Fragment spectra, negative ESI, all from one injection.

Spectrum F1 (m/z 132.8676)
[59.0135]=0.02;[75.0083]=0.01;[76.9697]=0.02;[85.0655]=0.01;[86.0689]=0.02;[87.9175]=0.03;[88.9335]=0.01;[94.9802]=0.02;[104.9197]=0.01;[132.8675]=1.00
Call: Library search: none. No formula scored well. Energy setting: 30.

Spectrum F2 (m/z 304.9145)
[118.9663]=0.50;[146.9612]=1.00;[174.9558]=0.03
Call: Likely inorganic or metal-containing ion. Estimated probability 0.80. Energy setting: 50.

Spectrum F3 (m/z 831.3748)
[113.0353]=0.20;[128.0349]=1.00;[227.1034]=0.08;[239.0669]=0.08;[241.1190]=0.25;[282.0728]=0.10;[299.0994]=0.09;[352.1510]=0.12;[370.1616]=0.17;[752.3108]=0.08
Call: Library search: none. No formula scored well. Low-mass fragments fit 128.0349 C5H6NO3-, 113.0353 C4H5N2O2-. Energy setting: 30.

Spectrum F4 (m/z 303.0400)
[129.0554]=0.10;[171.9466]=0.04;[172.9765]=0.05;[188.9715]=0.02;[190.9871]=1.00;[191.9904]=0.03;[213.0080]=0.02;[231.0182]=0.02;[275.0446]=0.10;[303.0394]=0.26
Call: Likely inorganic or metal-containing ion. Estimated probability 0.65. Energy setting: 20.

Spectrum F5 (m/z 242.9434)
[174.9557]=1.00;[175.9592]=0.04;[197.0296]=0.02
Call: Likely inorganic or metal-containing ion. Estimated probability 0.65. Energy setting: 10.

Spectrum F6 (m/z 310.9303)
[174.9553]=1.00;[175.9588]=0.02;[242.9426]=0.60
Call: Likely inorganic or metal-containing ion. Estimated probability 0.80. Energy setting: 10.

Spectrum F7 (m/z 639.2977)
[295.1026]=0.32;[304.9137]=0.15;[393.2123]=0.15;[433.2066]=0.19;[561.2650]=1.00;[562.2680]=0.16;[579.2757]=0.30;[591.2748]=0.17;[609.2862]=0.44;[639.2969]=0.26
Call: Likely formula C26H46N6O11 ([M+Na-2H]-, ion C26H44N6NaO11-). Another ion of the same compound would help confirm this. Estimated probability 0.71. Energy setting: 30.
Peak assignments: 579.2757 = C24H40N6NaO9- (loss of C2H4O2); 591.2748 = C25H40N6NaO9- (loss of CH4O2); 609.2862 = C25H42N6NaO10- (loss of CH2O); 639.2969 = precursor

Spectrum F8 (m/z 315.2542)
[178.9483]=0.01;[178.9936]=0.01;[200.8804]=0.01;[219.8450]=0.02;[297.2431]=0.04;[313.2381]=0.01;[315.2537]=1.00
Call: Likely formula C18H36O4 ([M-H]-, ion C18H35O4-). Energy setting: 25.

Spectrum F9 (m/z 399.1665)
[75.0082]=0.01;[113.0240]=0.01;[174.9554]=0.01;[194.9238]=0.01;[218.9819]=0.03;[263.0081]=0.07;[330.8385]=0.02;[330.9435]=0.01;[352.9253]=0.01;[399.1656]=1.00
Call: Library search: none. No formula scored well. Low-mass fragments fit 113.0240 C5H5O3-, 75.0082 C2H3O3-. Often a marker: 113.0240 (hexuronic acid or hexose fragment); isomers are possible. Energy setting: 20.

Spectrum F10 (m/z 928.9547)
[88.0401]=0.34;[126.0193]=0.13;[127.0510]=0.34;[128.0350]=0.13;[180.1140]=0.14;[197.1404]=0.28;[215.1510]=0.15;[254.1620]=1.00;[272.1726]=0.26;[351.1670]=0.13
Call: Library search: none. No formula scored well. Low-mass fragments fit 128.0350 C5H6NO3-, 127.0510 C5H7N2O2-, 126.0193 C5H4NO3-, 88.0401 C3H6NO2-. Energy setting: 50.

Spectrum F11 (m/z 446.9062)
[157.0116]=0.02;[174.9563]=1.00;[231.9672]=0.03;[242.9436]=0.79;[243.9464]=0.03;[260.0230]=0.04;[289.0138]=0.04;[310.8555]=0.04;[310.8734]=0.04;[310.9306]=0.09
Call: Likely inorganic or metal-containing ion. Estimated probability 0.80. Energy setting: 20.

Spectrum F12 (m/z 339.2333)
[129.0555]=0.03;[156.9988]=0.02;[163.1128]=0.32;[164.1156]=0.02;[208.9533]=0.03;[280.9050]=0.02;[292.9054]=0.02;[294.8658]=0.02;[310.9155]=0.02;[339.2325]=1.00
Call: [M-H]- of C23H32O2; best candidate, uncertain: 2,2`-Methylenebis(6-tert-butyl-p-cresol), Cc1cc(Cc2cc(C)cc(C(C)(C)C)c2O)c(O)c(C(C)(C)C)c1. Likely class: Benzene and substituted derivatives. Estimated probability 0.58. Energy setting: 25.
Peak assignments: 163.1128 = C11H15O- (loss of C12H16O); 339.2325 = precursor
Structure candidates for C23H32O2 [M-H]-, most likely first: 2,2`-Methylenebis(6-tert-butyl-p-cresol), Cc1cc(Cc2cc(C)cc(C(C)(C)C)c2O)c(O)c(C(C)(C)C)c1 0.58; Cc1cc(O)c(C(C)(C)C)cc1Cc1cc(C(C)(C)C)c(O)cc1C 0.06; CCC(C)(C)c1ccc(O)c(Cc2cc(C(C)(C)CC)ccc2O)c1 0.05; Cc1cc(C(C)(C)C)cc(Cc2cc(C(C)(C)C)cc(C)c2O)c1O 0.05; Cc1cc(C(C)(C)C)cc(O)c1Cc1c(C)cc(C(C)(C)C)cc1O 0.04; not listed 0.22

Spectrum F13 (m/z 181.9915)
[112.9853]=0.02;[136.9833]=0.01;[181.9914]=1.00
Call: Ion formula C7H4NO3S-; adduct and structure open. A better scan would help confirm this. Energy setting: 10.

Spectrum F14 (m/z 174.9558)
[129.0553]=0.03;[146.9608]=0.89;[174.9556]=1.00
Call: Likely inorganic or metal-containing ion. Estimated probability 0.80. Energy setting: 10.

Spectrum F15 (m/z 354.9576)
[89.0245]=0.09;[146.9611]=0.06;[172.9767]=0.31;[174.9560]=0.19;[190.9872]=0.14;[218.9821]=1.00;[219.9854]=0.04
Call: Likely inorganic or metal-containing ion. Estimated probability 0.80. Energy setting: 30.

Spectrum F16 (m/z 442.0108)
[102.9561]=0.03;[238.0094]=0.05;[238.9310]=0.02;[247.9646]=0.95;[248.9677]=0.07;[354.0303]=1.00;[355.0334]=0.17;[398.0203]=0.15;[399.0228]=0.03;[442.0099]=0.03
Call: Likely inorganic or metal-containing ion. A better scan would help confirm this. Estimated probability 0.78. Energy setting: 20.

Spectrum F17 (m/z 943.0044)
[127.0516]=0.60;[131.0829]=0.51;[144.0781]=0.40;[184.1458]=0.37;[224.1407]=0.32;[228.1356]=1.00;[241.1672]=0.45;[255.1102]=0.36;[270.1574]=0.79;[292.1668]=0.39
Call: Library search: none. No formula scored well. Low-mass fragments fit 131.0829 C5H11N2O2-, 127.0516 C5H7N2O2-. Energy setting: 50.

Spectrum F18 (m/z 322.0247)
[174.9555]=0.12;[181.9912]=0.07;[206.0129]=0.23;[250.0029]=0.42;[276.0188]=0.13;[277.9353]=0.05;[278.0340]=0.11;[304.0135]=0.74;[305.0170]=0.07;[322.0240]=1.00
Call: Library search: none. Candidate ion formulas, none certain: C10H12NO9S-, score 0.32. Neutral losses: H2O to 304.0135, CO2 to 278.0340, CH2O2 to 276.0188. Energy setting: 25.

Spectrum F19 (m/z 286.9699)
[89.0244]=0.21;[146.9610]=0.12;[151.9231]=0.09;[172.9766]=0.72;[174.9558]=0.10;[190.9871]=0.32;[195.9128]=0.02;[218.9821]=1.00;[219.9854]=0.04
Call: Likely inorganic or metal-containing ion. Estimated probability 0.80. Energy setting: 25.

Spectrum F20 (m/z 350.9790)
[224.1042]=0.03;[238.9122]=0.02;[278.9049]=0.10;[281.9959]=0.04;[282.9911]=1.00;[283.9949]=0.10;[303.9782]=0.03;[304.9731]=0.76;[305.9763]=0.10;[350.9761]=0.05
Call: Likely inorganic or metal-containing ion. Estimated probability 0.80. Energy setting: 20.

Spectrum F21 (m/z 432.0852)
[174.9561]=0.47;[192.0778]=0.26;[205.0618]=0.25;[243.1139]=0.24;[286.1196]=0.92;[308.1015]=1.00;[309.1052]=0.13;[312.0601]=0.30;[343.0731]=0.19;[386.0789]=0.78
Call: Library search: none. No formula scored well. Neutral losses: CH2O2 to 386.0789. Energy setting: 30.

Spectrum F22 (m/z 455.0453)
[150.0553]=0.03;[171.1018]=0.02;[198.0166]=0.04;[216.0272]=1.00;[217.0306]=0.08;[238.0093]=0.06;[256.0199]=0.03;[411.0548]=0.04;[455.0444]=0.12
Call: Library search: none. Candidate ion formulas, none certain: C12H16N4O13P-, score 0.54. Energy setting: 30.

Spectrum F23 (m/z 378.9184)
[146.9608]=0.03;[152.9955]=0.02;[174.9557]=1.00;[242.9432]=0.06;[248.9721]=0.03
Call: Likely inorganic or metal-containing ion. Estimated probability 0.80. Energy setting: 25.

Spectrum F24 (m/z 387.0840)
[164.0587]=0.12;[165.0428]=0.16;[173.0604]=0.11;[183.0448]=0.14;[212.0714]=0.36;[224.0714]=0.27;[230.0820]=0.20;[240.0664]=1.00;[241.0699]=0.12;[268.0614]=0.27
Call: Ion formula probably C18H15N2O8-. Estimated probability 0.56. Energy setting: 50.
Peak assignments: 164.0587 = C8H8N2O2-•; 165.0428 = C8H7NO3-•; 173.0604 = C11H9O2-; 183.0448 = C12H7O2-; 212.0714 = C13H10NO2- (loss of C5H5NO6); 224.0714 = C14H10NO2- (loss of C4H5NO6); 230.0820 = C13H12NO3- (loss of C5H3NO5); 240.0664 = C14H10NO3- (loss of C4H5NO5); 268.0614 = C15H10NO4- (loss of C3H5NO4)

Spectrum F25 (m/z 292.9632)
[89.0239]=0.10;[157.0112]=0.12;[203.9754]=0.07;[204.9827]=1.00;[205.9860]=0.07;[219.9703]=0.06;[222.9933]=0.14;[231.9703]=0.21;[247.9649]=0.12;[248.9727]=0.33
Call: Likely iron adduct ion: FeC10H7NO6-. Estimated probability 0.54. Energy setting: 20.

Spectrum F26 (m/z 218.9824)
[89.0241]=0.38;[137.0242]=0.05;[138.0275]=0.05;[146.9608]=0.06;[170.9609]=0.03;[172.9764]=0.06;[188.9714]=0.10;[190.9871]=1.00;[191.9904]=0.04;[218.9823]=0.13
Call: Likely inorganic or metal-containing ion. Estimated probability 0.80. Energy setting: 20.

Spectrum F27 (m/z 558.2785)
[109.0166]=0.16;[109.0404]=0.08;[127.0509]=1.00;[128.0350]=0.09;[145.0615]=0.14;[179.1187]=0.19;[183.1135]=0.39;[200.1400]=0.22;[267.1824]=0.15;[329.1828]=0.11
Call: Ion formula probably C24H40N5O10-. Estimated probability 0.54. Energy setting: 50.
Peak assignments: 109.0166 = C5H3NO2-•; 109.0404 = C5H5N2O-; 127.0509 = C5H7N2O2-; 128.0350 = C5H6NO3-; 145.0615 = C5H9N2O3-; 179.1187 = C10H15N2O-; 183.1135 = C9H15N2O2-; 200.1400 = C9H18N3O2-; 267.1824 = C13H23N4O2-; 329.1828 = C14H25N4O5-
Structure candidates for C24H41N5O10 [M-H]-, most likely first: CCC(C)C(NC(=O)C(C)NC(=O)C(CC(C)C)NC(=O)C(N)CCC(=O)O)C(=O)NC(CC(=O)O)C(=O)O 0.13; CCC(C)C(NC(=O)C(CC(=O)O)NC(=O)C(C)NC(=O)C(NC(=O)C(N)CCC(=O)O)C(C)CC)C(=O)O (in silico) 0.04; not listed 0.83

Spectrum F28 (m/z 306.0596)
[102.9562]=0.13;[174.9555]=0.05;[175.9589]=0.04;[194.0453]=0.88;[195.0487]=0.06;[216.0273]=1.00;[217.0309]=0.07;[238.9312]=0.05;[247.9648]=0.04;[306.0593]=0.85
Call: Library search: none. Candidate ion formulas, none certain: C12H11F3NO5-, score 0.13. Energy setting: 10.

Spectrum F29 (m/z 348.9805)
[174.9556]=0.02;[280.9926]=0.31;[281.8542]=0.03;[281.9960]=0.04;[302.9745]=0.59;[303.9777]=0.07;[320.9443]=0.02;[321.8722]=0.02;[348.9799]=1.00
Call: Likely inorganic or metal-containing ion. Estimated probability 0.80. Energy setting: 10.

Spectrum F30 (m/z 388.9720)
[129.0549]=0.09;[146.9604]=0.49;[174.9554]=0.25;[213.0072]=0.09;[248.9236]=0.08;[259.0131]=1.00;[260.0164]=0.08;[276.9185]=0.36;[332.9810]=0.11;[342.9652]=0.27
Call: Likely inorganic or metal-containing ion. Estimated probability 0.80. Energy setting: 25.

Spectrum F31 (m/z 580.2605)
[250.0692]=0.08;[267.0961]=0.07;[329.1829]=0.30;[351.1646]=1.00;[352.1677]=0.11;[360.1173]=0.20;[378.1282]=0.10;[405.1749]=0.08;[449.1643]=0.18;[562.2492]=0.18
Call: Likely formula C24H41N5O10 ([M+Na-2H]-, ion C24H39N5NaO10-). Another ion of the same compound would help confirm this. Estimated probability 0.89. Energy setting: 30.
Peak assignments: 250.0692 = C10H13NNaO5-; 267.0961 = C10H16N2NaO5-; 360.1173 = C15H19N3NaO6-; 378.1282 = C15H21N3NaO7-; 449.1643 = C18H26N4NaO8- (loss of C6H13NO2); 562.2492 = C24H37N5NaO9- (loss of H2O)

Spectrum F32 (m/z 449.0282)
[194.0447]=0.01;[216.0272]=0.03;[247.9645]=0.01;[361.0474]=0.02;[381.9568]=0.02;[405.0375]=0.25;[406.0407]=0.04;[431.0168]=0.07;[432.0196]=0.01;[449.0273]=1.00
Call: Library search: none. No formula scored well. Neutral losses: H2O to 431.0168, CO2 to 405.0375. Energy setting: 20.

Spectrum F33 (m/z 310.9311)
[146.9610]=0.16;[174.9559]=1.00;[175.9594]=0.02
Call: Likely inorganic or metal-containing ion. Estimated probability 0.80. Energy setting: 25.

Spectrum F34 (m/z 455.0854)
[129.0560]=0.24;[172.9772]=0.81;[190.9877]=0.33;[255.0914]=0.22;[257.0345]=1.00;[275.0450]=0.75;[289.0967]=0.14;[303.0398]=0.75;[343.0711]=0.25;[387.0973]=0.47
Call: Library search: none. No formula scored well. Low-mass fragments fit 129.0560 C6H9O3-. Energy setting: 30.

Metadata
Organism listed for the study: Homo sapiens
Project: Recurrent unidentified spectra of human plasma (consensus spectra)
